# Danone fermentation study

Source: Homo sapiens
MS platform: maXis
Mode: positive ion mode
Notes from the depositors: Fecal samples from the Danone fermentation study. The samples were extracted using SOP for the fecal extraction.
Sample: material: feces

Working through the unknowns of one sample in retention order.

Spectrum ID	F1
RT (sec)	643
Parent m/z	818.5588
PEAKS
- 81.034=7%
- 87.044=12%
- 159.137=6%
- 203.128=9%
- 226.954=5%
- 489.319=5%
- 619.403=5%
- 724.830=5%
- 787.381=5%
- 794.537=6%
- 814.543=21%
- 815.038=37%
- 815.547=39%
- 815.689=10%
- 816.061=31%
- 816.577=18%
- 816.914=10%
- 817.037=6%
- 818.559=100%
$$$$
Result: By mass alone: 87.044 C4H7O2+, 81.034 C5H5O+.

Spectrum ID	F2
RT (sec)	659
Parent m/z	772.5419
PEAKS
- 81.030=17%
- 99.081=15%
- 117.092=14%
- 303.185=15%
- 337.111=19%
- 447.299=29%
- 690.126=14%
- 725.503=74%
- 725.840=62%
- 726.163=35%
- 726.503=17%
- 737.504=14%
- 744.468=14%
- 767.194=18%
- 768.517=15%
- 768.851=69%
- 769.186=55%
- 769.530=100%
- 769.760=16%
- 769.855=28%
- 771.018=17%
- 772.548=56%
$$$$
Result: Losses from the precursor: H2O + NH3 to 737.504. By mass alone: 117.092 C6H13O2+, 99.081 C6H11O+.

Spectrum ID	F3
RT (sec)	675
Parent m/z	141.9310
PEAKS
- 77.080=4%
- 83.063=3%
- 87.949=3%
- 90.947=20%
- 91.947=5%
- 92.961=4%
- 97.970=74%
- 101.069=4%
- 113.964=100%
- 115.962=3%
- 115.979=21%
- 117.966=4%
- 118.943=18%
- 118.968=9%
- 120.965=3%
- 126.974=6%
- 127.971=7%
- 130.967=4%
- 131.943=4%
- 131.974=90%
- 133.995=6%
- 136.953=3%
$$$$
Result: Likely inorganic or metal-containing ion.
